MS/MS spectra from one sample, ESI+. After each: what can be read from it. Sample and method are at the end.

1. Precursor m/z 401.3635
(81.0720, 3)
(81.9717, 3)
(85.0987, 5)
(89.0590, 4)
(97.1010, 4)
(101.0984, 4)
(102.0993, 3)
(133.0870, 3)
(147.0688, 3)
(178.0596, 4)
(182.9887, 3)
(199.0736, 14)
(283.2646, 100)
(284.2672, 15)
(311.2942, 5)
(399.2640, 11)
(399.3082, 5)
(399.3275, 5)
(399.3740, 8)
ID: Fragments: 311.2942 C20H39O2+, 283.2646 C18H35O2+. C24H49O4+; most likely C24H48O4 as [M+H]+. No structure assigned. Class: Fatty Acyls. (p = 0.82). RT 8.0 min.
Ranked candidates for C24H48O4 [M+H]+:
  2-(2-butoxyethoxy)ethyl hexadecanoate, CCCCCCCCCCCCCCCC(=O)OCCOCCOCCCC (0.27)
  2-(2-butoxyethoxy)ethyl 2-hexyldecanoate, CCCCCCCCC(CCCCCC)C(=O)OCCOCCOCCCC (0.07)
  6-hydroxyhexyl 12-hydroxyoctadecanoate, CCCCCCC(O)CCCCCCCCCCC(=O)OCCCCCCO (0.05)
  none of these (0.61)

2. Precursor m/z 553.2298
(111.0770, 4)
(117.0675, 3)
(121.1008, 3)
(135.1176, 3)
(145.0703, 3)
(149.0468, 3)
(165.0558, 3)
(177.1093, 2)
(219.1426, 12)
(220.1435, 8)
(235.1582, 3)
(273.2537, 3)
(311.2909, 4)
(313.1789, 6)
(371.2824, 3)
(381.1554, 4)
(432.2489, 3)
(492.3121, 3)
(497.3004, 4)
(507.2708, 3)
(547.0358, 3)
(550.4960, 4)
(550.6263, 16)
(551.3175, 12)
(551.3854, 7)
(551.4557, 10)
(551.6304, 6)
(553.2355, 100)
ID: No annotation. RT 8.0 min.

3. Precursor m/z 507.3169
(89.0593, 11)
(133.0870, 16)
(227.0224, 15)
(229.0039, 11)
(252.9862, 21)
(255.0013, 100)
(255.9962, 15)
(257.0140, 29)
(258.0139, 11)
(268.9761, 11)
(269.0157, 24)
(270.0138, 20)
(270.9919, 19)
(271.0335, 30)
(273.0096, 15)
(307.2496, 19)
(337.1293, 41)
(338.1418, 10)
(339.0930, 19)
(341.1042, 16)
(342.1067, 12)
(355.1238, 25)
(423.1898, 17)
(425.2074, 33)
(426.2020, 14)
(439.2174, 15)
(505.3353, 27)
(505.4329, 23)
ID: Unknown. RT 8.3 min.

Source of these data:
Acquired on: maXis
Study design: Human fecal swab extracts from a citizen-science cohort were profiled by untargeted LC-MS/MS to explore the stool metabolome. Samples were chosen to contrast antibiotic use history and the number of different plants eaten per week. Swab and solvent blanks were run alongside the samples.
Run type: blank
Dataset: AMG 500 09202016
Repository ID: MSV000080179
